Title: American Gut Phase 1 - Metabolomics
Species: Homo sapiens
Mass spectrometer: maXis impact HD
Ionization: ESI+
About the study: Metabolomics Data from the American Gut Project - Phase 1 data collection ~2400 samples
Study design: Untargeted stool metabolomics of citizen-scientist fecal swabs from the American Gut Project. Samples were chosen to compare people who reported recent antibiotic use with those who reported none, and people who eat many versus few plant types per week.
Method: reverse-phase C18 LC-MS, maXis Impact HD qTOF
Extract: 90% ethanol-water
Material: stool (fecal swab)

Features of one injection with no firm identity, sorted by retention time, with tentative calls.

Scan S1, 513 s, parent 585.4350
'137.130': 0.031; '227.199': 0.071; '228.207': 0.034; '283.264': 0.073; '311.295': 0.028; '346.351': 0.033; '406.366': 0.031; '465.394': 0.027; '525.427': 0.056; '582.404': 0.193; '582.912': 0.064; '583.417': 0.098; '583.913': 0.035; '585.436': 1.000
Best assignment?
Best ion formula, uncertain: C31H62NaO8+. This scan alone may not settle the call.

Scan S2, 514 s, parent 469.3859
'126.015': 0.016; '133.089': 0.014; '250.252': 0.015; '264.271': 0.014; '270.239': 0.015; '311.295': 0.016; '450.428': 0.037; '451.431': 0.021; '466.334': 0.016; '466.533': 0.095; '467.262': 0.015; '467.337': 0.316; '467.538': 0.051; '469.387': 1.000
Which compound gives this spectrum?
Best ion formula, uncertain: C26H54NaO5+. Another ion of the same compound would help confirm this.

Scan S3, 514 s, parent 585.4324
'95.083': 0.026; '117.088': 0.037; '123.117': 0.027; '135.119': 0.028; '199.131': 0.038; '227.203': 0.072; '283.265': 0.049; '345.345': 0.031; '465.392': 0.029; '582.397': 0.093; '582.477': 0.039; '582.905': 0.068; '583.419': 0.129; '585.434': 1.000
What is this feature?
Best ion formula, uncertain: C31H62NaO8+. This scan alone may not settle the call.

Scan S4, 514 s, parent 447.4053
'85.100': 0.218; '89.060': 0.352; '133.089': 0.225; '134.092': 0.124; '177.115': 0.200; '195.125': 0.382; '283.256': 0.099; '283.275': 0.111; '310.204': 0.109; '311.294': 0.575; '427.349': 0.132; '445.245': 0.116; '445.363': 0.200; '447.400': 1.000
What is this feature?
By mass alone: 89.060 C4H9O2+. Possible markers: 89.060 (polyethylene glycol unit). No confident formula. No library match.

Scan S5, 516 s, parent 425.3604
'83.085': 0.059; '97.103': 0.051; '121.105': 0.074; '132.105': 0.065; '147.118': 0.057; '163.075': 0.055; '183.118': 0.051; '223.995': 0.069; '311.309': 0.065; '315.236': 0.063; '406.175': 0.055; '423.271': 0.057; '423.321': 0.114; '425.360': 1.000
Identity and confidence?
Best ion formula, uncertain: C26H49O4+. This scan alone may not settle the call.

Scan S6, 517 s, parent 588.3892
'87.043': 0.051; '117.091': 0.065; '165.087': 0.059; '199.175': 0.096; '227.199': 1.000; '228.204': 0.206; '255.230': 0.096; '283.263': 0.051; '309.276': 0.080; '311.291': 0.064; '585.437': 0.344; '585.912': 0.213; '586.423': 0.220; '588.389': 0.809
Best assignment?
Best ion formula, uncertain: C34H54NO7+. This scan alone may not settle the call.

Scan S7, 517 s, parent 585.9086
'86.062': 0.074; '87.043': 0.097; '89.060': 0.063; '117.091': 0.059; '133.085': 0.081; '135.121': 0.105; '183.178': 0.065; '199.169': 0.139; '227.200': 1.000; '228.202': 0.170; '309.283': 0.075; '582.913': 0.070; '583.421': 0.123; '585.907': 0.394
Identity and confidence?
By mass alone: 117.091 C6H13O2+, 87.043 C4H7O2+. No confident formula. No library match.

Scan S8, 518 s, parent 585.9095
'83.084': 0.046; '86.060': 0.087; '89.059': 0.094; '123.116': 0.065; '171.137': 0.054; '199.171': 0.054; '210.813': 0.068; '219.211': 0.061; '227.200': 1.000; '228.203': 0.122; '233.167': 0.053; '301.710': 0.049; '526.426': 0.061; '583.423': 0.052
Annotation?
By mass alone: 123.116 C9H15+, 86.060 C4H8NO+. No confident formula. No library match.

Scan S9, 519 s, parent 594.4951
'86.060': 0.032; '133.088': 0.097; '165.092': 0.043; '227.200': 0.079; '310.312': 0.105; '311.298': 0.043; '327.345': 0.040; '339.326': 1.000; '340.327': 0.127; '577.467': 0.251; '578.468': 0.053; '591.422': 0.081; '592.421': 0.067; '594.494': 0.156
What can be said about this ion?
Ion C32H68NO8+, likely [M+NH4]+ of C32H64O8; structure open. Much of the strong signal is not assigned to this ion.

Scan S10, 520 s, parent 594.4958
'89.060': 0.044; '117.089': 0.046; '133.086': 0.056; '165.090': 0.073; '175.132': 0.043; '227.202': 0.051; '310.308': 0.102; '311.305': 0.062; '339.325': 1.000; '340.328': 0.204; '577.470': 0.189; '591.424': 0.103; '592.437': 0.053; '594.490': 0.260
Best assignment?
Ion C32H68NO8+, likely [M+NH4]+ of C32H64O8; structure open. Much of the strong signal is not assigned to this ion.

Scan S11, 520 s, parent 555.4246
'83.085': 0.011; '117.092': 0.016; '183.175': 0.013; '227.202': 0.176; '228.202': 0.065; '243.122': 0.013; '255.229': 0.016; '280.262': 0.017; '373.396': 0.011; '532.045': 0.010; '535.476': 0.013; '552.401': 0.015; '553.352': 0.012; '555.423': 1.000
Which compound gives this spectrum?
Best ion formula, uncertain: C30H60NaO7+. This scan alone may not settle the call.

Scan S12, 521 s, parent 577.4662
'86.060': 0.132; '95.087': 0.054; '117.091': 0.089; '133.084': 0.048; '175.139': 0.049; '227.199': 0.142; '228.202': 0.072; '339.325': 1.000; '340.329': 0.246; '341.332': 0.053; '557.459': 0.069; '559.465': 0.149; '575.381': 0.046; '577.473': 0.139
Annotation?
Best ion formula, uncertain: C32H65O8+. This scan alone may not settle the call.
Peak formulas, by exact mass: 117.091 C6H13O2+ | 227.199 C14H27O2+ | 339.325 C22H43O2+ | 577.473 C32H65O8+ precursor

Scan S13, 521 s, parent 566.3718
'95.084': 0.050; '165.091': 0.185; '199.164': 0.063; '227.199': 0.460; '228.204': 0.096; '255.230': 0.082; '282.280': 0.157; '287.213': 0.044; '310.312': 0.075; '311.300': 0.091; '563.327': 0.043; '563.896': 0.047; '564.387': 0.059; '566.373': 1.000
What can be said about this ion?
By mass alone: 165.091 C10H13O2+. No confident formula. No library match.

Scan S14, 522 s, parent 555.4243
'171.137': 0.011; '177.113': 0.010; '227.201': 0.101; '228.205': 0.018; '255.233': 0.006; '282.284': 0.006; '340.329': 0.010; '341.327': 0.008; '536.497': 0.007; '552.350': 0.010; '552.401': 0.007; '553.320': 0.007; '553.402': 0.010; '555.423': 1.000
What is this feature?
Tentatively CCCCCCCCCCCC(=O)OCCOCCOCCOCCOCCOCCCCCCCC or a related isomer (C30H60O7, [M+Na]+). This scan alone may not settle the call.
Peak formulas, by exact mass: 227.201 C14H27O2+ | 555.423 C30H60NaO7+ precursor
Possible structures for C30H60O7 [M+Na]+ (probability): 0.61 CCCCCCCCCCCC(=O)OCCOCCOCCOCCOCCOCCCCCCCC | 0.39 none of these

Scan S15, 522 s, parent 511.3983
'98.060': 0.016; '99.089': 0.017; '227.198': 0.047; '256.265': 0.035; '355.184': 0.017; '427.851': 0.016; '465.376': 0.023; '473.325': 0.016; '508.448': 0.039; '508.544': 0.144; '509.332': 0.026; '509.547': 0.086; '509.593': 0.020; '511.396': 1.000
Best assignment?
Best ion formula, uncertain: C28H56NaO6+. This scan alone may not settle the call.

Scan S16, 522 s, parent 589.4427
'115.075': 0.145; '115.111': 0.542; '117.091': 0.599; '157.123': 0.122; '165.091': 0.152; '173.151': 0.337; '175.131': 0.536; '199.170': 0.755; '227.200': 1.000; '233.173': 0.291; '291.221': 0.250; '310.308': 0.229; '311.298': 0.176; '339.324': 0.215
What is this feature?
By mass alone: 165.091 C10H13O2+, 117.091 C6H13O2+, 115.111 C7H15O+, 115.075 C6H11O2+. No confident formula. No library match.

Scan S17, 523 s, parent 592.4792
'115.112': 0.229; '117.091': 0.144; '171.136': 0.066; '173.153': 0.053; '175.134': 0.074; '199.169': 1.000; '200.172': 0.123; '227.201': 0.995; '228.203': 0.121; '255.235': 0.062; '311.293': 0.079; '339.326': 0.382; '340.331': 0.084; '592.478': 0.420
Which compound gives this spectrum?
Best ion formula, uncertain: C32H66NO8+. Another ion of the same compound would help confirm this.
Peak formulas, by exact mass: 115.112 C7H15O+ | 117.091 C6H13O2+ | 173.153 C10H21O2+ | 199.169 C12H23O2+ | 227.201 C14H27O2+ | 311.293 C20H39O2+ | 339.326 C22H43O2+ | 592.478 C32H66NO8+ precursor

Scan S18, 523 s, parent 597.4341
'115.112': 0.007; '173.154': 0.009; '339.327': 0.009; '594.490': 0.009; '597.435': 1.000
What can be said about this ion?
Best ion formula, uncertain: C32H62NaO8+. Another ion of the same compound would help confirm this.

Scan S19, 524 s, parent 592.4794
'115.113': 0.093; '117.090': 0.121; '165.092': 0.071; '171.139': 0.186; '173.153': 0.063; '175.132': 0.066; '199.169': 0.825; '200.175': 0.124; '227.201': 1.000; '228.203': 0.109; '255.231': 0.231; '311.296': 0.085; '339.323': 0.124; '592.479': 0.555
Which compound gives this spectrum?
Best ion formula, uncertain: C32H66NO8+. Another ion of the same compound would help confirm this.
Peak formulas, by exact mass: 117.090 C6H13O2+ | 165.092 C10H13O2+ | 173.153 C10H21O2+ | 199.169 C12H23O2+ | 227.201 C14H27O2+ | 255.231 C16H31O2+ | 592.479 C32H66NO8+ precursor

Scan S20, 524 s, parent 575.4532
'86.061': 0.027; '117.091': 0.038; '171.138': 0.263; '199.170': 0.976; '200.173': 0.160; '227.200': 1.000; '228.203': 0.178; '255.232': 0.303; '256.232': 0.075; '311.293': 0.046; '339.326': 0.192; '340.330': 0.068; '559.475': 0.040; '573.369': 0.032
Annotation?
Tentatively CCCCCCCCCCCC(=O)OCCOCCOCCOCCOCCOC(=O)CCCCCCCCC or a related isomer (C32H62O8, [M+H]+). Class: Glycerolipids.
Peak formulas, by exact mass: 171.138 C10H19O2+ | 199.170 C12H23O2+ | 227.200 C14H27O2+ | 255.232 C16H31O2+ | 311.293 C20H39O2+ | 339.326 C22H43O2+
Possible structures for C32H62O8 [M+H]+ (probability): 0.70 CCCCCCCCCCCC(=O)OCCOCCOCCOCCOCCOC(=O)CCCCCCCCC | 0.30 none of these

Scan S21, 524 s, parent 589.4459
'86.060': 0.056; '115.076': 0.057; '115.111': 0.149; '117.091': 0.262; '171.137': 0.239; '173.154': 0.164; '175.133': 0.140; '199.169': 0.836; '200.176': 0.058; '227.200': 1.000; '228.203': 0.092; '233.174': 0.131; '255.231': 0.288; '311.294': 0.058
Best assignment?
Best ion formula, uncertain: C36H61O6+. This scan alone may not settle the call.
Peak formulas, by exact mass: 115.076 C6H11O2+ | 115.111 C7H15O+ | 117.091 C6H13O2+ | 171.137 C10H19O2+ | 173.154 C10H21O2+ | 175.133 C9H19O3+ | 199.169 C12H23O2+ | 227.200 C14H27O2+ | 233.174 C12H25O4+ | 255.231 C16H31O2+ | 311.294 C20H39O2+

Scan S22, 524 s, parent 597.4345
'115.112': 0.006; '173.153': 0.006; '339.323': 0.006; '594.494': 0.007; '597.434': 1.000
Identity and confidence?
Best ion formula, uncertain: C32H62NaO8+. Another ion of the same compound would help confirm this.

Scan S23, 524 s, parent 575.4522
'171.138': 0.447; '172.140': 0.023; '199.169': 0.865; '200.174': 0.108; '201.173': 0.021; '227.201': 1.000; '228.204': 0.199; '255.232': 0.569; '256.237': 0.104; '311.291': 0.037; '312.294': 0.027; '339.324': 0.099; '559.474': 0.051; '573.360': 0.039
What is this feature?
Tentatively CCCCCCCCCCCC(=O)OCCOCCOCCOCCOCCOC(=O)CCCCCCCCC or a related isomer (C32H62O8, [M+H]+). Class: Glycerolipids.
Peak formulas, by exact mass: 171.138 C10H19O2+ | 199.169 C12H23O2+ | 227.201 C14H27O2+ | 255.232 C16H31O2+ | 339.324 C22H43O2+
Possible structures for C32H62O8 [M+H]+ (probability): 0.70 CCCCCCCCCCCC(=O)OCCOCCOCCOCCOCCOC(=O)CCCCCCCCC | 0.30 none of these

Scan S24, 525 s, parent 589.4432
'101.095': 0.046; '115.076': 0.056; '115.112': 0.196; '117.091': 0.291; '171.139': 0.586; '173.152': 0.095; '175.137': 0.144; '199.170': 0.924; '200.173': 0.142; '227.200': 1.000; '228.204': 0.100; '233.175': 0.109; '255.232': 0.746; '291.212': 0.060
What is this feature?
Best ion formula, uncertain: C36H61O6+. This scan alone may not settle the call.
Peak formulas, by exact mass: 101.095 C6H13O+ | 115.112 C7H15O+ | 117.091 C6H13O2+ | 171.139 C10H19O2+ | 199.170 C12H23O2+ | 227.200 C14H27O2+ | 233.175 C12H25O4+ | 255.232 C16H31O2+

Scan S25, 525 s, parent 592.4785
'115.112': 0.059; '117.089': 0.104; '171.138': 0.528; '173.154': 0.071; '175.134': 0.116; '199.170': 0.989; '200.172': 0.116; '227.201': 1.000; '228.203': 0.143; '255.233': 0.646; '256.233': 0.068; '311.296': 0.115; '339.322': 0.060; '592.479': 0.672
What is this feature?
Best ion formula, uncertain: C32H66NO8+. Another ion of the same compound would help confirm this.

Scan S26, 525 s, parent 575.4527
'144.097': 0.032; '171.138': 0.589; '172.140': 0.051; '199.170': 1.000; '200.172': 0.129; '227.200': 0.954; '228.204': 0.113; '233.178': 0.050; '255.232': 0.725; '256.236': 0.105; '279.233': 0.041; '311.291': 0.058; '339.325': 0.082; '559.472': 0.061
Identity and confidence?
Best ion formula, uncertain: C32H63O8+.
Peak formulas, by exact mass: 171.138 C10H19O2+ | 199.170 C12H23O2+ | 227.200 C14H27O2+ | 255.232 C16H31O2+ | 339.325 C22H43O2+
Possible structures for C32H62O8 [M+H]+ (probability): 0.16 CCCCCCCCCCCCCC(=O)OCCOCCOCCOCCOCCOC(=O)CCCCCCC (in silico) | 0.84 none of these

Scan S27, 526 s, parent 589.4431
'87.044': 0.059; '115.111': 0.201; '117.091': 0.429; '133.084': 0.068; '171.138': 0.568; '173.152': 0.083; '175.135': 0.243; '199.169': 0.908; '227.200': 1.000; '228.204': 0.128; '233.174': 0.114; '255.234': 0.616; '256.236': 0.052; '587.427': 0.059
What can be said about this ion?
By mass alone: 171.138 C10H19O2+, 117.091 C6H13O2+, 87.044 C4H7O2+. No confident formula. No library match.

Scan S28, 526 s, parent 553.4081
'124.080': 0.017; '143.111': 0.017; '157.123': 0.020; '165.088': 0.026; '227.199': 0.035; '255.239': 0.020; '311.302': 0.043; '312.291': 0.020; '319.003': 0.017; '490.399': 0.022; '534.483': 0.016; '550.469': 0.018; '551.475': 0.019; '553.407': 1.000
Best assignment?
Best ion formula, uncertain: C30H58NaO7+. This scan alone may not settle the call.

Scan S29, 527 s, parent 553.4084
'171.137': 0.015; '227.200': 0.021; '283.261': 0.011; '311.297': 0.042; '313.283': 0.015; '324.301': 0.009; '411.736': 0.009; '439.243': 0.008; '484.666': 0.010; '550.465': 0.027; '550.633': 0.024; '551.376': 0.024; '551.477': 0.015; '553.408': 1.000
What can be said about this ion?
Best ion formula, uncertain: C30H58NaO7+. This scan alone may not settle the call.
